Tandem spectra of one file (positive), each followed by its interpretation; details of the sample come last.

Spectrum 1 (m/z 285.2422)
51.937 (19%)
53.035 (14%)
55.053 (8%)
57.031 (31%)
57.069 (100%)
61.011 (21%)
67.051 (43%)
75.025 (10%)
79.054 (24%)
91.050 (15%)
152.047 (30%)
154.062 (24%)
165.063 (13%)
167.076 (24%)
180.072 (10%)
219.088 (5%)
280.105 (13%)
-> Tentative composition C17H33O3+. Some main peaks are unassigned, so the spectrum may be mixed. Retention 2.5 min.

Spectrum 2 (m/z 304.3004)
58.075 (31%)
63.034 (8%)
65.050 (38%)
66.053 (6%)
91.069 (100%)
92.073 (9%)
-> The ion is C21H38N+. Some main peaks are unassigned, so the spectrum may be mixed. Retention 2.5 min.

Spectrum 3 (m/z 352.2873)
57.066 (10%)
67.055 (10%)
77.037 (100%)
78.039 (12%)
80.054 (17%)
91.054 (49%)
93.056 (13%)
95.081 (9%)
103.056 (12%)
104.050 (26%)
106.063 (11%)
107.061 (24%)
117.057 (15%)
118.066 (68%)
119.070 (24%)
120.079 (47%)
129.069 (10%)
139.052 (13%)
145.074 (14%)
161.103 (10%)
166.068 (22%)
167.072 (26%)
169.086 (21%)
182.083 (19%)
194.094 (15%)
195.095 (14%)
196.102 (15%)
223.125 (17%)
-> By mass alone: 104.050 C7H6N+, 67.055 C5H7+. Retention 2.6 min.

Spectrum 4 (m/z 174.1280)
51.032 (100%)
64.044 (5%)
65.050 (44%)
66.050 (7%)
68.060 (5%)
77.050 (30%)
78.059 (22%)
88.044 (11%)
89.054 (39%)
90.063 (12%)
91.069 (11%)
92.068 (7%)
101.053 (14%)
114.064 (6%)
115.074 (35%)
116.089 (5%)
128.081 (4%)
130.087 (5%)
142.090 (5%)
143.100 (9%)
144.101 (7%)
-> The ion is C12H16N+. A better scan would help confirm this. Some main peaks are unassigned, so the spectrum may be mixed. Retention 2.5 min.

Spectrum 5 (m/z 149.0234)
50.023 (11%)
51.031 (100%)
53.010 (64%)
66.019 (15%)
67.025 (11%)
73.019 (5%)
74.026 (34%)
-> Tentative composition C8H5O3+. Some main peaks are unassigned, so the spectrum may be mixed. Retention 2.5 min.

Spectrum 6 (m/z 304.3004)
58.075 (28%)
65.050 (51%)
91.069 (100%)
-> The ion is C21H38N+. Some main peaks are unassigned, so the spectrum may be mixed. Retention 2.5 min.

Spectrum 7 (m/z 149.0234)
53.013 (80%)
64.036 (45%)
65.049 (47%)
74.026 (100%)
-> Tentative composition C8H5O3+. A better scan would help confirm this. Some main peaks are unassigned, so the spectrum may be mixed. Retention 2.5 min.

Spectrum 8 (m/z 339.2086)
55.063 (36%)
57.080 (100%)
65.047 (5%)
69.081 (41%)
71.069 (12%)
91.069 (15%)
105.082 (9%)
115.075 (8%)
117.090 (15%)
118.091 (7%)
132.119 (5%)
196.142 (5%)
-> Tentative composition C21H27N2O2+. A better scan would help confirm this. Some main peaks are unassigned, so the spectrum may be mixed. Retention 2.5 min.

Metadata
Organism: Antarctic bacteria
Acquired on: Agilent QTOF
Title: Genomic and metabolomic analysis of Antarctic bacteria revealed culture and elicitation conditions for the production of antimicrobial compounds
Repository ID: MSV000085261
